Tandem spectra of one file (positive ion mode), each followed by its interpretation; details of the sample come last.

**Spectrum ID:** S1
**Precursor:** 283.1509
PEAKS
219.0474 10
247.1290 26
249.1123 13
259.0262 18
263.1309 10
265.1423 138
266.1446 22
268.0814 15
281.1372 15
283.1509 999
Tentative composition C15H23O5+. A better scan would help confirm this. Retention time: 2.4 min.
Peak formulas, by exact mass: m/z 283.1509 precursor; m/z 265.1423 C15H21O4+; m/z 249.1123 C14H17O4+
Ranked candidates for C15H22O5 [M+H]+: artemisinin, CC1CCC2C(C)C(=O)OC3OC4(C)CCC1C32OO4, p=0.11; 11-O-debenzoyltashironin, CC1CCC2(O)C13CC(=O)C1(C)C(O)(OCC21C)C3O, p=0.05; C=C1C(O)OC2OC3(C)CCC4C(C)CCC1C24OO3, p=0.04; not listed, p=0.80

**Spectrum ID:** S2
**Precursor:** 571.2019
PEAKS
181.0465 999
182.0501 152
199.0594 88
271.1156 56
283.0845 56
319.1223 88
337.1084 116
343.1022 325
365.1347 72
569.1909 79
Composition C26H35O14+; not identified further. A better scan would help confirm this. Some main peaks are unassigned, so the spectrum may be mixed. Retention time: 2.5 min.

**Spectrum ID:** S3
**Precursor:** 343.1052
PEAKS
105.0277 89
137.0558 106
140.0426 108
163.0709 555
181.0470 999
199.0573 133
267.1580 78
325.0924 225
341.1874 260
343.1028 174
Composition C15H19O9+; not identified further. A better scan would help confirm this. Retention time: 2.7 min.
Peak formulas, by exact mass: m/z 343.1028 precursor; m/z 325.0924 C15H17O8+; m/z 199.0573 C9H11O5+; m/z 181.0470 C9H9O4+
Ranked candidates for C15H20O10 [M+H-H2O]+: COc1cc(C(=O)OCC2OC(O)C(O)C(O)C2O)cc(OC)c1O, p=0.25; Benzoic acid + 1O, 2MeO, O-Hex, COc1cc(C(=O)OC2OC(CO)C(O)C(O)C2O)cc(OC)c1O, p=0.05; not listed, p=0.70

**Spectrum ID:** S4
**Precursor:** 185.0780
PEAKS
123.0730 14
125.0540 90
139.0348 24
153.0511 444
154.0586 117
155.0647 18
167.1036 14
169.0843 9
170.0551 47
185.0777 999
Tentative composition C7H14NaO4+. Retention time: 2.3 min.
Peak formulas, by exact mass: m/z 185.0777 precursor; m/z 153.0511 C6H10NaO3+; m/z 139.0348 C5H8NaO3+

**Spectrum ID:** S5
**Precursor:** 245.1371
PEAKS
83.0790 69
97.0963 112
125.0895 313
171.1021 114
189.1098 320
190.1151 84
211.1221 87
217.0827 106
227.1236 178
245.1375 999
Tentative composition C12H21O5+. A better scan would help confirm this. Retention time: 2.7 min.

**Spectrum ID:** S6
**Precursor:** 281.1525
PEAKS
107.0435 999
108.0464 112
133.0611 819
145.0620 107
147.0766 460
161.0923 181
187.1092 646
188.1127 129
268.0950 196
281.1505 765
Tentative composition C19H21O2+. This ion alone may not settle the call. Some main peaks are unassigned, so the spectrum may be mixed. Retention time: 2.8 min.

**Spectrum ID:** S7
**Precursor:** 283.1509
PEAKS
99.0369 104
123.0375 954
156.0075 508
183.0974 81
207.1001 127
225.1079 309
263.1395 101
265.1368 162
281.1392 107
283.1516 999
Tentative composition C15H23O5+. A better scan would help confirm this. Some main peaks are unassigned, so the spectrum may be mixed. Retention time: 2.7 min.

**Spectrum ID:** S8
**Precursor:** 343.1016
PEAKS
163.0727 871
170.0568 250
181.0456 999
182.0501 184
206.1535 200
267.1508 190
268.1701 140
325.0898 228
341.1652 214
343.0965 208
Tentative composition C15H19O9+. A better scan would help confirm this. Some main peaks are unassigned, so the spectrum may be mixed. Retention time: 2.9 min.

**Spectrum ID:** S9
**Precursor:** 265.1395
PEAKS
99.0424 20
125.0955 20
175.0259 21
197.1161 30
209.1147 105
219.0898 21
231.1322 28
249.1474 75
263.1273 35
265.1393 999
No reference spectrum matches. No formula scored well. Retention time: 2.8 min.

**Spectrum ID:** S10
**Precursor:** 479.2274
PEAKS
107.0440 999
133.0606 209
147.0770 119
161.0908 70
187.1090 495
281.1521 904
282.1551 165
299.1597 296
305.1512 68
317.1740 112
Likely formula C25H34O9 ([M+H]+, ion C25H35O9+). A better scan would help confirm this. Retention time: 2.8 min.
Peak formulas, by exact mass: m/z 317.1740 C19H25O4+; m/z 299.1597 C19H23O3+; m/z 281.1521 C19H21O2+; m/z 187.1090 C13H15O+
Ranked candidates for C25H34O9 [M+H]+: OCC1OC(OC(CCc2ccc(O)cc2)CC(O)CCc2ccc(O)cc2)C(O)C(O)C1O, p=0.20; not listed, p=0.80

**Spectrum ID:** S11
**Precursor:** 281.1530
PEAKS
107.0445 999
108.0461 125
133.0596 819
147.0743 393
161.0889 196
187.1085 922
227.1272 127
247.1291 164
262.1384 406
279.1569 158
Tentative composition C19H21O2+. A better scan would help confirm this. Some main peaks are unassigned, so the spectrum may be mixed. Retention time: 3.0 min.

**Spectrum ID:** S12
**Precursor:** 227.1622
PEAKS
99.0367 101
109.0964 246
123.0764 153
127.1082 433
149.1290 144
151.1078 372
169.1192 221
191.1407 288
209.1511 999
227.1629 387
Likely formula C13H22O3 ([M+H]+, ion C13H23O3+). Some main peaks are unassigned, so the spectrum may be mixed. Retention time: 2.7 min.

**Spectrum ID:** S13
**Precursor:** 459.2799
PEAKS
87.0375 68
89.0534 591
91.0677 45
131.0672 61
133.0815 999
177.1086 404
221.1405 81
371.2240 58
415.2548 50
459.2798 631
Composition C20H43O11+; not identified further. A better scan would help confirm this. Some main peaks are unassigned, so the spectrum may be mixed. Retention time: 2.5 min.

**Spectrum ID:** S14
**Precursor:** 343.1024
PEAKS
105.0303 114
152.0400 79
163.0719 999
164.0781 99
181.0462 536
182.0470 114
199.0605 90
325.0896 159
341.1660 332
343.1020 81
Composition C15H19O9+; not identified further. A better scan would help confirm this. Some main peaks are unassigned, so the spectrum may be mixed. Retention time: 2.4 min.

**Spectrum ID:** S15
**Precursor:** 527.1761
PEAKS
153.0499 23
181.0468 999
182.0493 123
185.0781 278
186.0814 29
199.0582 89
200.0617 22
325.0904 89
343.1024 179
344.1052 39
[M+H]+ of C24H30O13; a weak lead is COc1cc(C(=O)OCC2OC(Oc3cc(OC)c(OC)c(OC)c3)C(O)C(O)C2O)cc(OC)c1O or something close to it. Retention time: 2.9 min.
Peak formulas, by exact mass: m/z 343.1024 C15H19O9+; m/z 325.0904 C15H17O8+; m/z 199.0582 C9H11O5+; m/z 185.0781 C9H13O4+; m/z 181.0468 C9H9O4+
Ranked candidates for C24H30O13 [M+H]+: COc1cc(C(=O)OCC2OC(Oc3cc(OC)c(OC)c(OC)c3)C(O)C(O)C2O)cc(OC)c1O, p=0.12; COc1cc(OC)c(OC2OC(COC(=O)c3cc(OC)c(O)c(OC)c3)C(O)C(O)C2O)c(OC)c1 (in silico), p=0.04; not listed, p=0.84

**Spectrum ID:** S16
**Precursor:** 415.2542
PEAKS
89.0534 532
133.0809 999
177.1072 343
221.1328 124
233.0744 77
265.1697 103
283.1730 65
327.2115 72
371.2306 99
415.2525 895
Tentative composition C18H39O10+. Some main peaks are unassigned, so the spectrum may be mixed. Retention time: 2.5 min.

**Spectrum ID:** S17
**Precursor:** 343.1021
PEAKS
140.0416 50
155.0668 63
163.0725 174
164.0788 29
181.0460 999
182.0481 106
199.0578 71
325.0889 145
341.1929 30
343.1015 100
Composition C15H19O9+; not identified further. A better scan would help confirm this. Some main peaks are unassigned, so the spectrum may be mixed. Retention time: 2.5 min.

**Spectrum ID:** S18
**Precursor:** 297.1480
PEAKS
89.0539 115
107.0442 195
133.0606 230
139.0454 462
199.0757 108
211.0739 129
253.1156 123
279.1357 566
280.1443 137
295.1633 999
Composition C19H21O3+; not identified further. A better scan would help confirm this. Some main peaks are unassigned, so the spectrum may be mixed. Retention time: 2.7 min.

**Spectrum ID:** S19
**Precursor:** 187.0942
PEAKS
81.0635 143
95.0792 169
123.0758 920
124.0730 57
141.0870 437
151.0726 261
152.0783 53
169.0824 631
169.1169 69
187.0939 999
Tentative composition C9H15O4+. A better scan would help confirm this. Retention time: 2.4 min.

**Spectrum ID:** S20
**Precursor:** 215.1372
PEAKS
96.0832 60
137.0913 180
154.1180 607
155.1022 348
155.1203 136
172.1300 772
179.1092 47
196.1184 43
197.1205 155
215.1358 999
Composition C10H19N2O3+; not identified further. A better scan would help confirm this. Some main peaks are unassigned, so the spectrum may be mixed. Retention time: 2.5 min.

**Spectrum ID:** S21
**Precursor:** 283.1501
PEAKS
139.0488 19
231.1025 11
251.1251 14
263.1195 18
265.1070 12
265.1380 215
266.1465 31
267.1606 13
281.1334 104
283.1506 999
Tentative composition C13H24NaO5+. A better scan would help confirm this. Retention time: 2.5 min.
Peak formulas, by exact mass: m/z 283.1506 precursor; m/z 265.1380 C13H22NaO4+; m/z 251.1251 C12H20NaO4+

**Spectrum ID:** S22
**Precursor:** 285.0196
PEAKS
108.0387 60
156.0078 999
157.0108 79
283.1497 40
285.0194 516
Likely Sulfachloropyridazine, Nc1ccc(S(=O)(=O)Nc2ccc(Cl)nn2)cc1 (C10H9ClN4O2S, [M+H]+). Likely class: Benzene and substituted derivatives. Retention time: 2.6 min.
Ranked candidates for C10H9ClN4O2S [M+H]+: Sulfachloropyridazine, Nc1ccc(S(=O)(=O)Nc2ccc(Cl)nn2)cc1, p=0.86; Sulfaclozine, Nc1ccc(S(=O)(=O)Nc2cncc(Cl)n2)cc1, p=0.04; not listed, p=0.10

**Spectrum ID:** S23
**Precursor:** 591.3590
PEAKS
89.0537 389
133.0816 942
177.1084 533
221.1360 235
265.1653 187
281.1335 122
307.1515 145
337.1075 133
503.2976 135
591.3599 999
Tentative composition C26H55O14+. A better scan would help confirm this. Some main peaks are unassigned, so the spectrum may be mixed. Retention time: 2.6 min.

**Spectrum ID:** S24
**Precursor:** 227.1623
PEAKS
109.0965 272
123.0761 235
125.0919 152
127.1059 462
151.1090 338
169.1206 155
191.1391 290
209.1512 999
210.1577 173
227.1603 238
Likely formula C13H22O3 ([M+H]+, ion C13H23O3+). Retention time: 2.7 min.

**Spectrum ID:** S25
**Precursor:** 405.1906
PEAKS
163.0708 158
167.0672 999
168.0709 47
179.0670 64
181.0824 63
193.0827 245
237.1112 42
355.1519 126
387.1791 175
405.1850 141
Composition C22H29O7+; not identified further. A better scan would help confirm this. Some main peaks are unassigned, so the spectrum may be mixed. Retention time: 2.7 min.

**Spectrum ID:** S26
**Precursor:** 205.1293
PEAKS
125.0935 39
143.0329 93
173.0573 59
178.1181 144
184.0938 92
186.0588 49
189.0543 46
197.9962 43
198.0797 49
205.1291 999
Composition C10H18N2NaO+; not identified further. A better scan would help confirm this. Retention time: 3.0 min.

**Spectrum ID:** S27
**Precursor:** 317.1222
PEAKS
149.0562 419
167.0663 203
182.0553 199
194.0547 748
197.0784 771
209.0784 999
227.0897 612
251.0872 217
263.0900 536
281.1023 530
Likely formula C14H20O8 ([M+H]+, ion C14H21O8+). Retention time: 2.3 min.
Peak formulas, by exact mass: m/z 281.1023 C14H17O6+; m/z 263.0900 C14H15O5+; m/z 227.0897 C11H15O5+; m/z 209.0784 C11H13O4+; m/z 197.0784 C10H13O4+

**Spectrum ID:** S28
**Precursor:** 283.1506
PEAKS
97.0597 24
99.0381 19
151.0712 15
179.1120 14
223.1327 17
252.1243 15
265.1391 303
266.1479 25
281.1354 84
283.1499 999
Tentative composition C15H23O5+. A better scan would help confirm this. Retention time: 2.4 min.

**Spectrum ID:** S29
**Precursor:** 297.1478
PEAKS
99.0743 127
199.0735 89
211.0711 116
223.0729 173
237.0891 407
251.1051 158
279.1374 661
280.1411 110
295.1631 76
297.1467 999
Likely formula C19H20O3 ([M+H]+, ion C19H21O3+). Retention time: 2.9 min.
Peak formulas, by exact mass: m/z 297.1467 precursor; m/z 279.1374 C19H19O2+; m/z 251.1051 C17H15O2+; m/z 237.0891 C16H13O2+; m/z 223.0729 C15H11O2+; m/z 199.0735 C13H11O2+

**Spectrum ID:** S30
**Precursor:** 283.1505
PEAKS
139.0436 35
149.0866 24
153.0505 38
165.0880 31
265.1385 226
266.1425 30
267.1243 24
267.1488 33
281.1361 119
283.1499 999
Tentative composition C15H23O5+. A better scan would help confirm this. Retention time: 2.4 min.

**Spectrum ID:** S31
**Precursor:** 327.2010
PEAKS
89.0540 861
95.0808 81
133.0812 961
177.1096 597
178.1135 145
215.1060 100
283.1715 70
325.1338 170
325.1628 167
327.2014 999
Tentative composition C14H31O8+. A better scan would help confirm this. Some main peaks are unassigned, so the spectrum may be mixed. Retention time: 2.3 min.

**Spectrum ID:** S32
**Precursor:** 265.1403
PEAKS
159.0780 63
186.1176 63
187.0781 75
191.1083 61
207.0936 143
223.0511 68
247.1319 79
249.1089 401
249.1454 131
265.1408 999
Composition C15H21O4+; not identified further. A better scan would help confirm this. Retention time: 2.6 min.

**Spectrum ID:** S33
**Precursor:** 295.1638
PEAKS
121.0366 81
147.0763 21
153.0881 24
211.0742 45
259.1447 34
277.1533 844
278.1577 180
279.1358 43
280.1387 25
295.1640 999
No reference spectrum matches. Candidate ion formulas, none certain: C15H23N2O4+, score 0.73. If right, neutral C15H22N2O4, [M+H]+. Assuming C15H23N2O4+: main product ions: 277.1533 C15H21N2O3+, 259.1447 C15H19N2O2+. Mass differences fit H2O to 277.1533. Retention time: 3.0 min.

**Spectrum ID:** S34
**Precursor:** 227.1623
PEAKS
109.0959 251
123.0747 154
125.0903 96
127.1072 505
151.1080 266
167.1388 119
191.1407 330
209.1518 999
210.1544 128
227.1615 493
Likely formula C13H22O3 ([M+H]+, ion C13H23O3+). Retention time: 2.7 min.

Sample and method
Source: Homo sapiens
MS platform: maXis
Material: skin
Clinical group: healthy
Dataset: DrugMetabolism
Tags: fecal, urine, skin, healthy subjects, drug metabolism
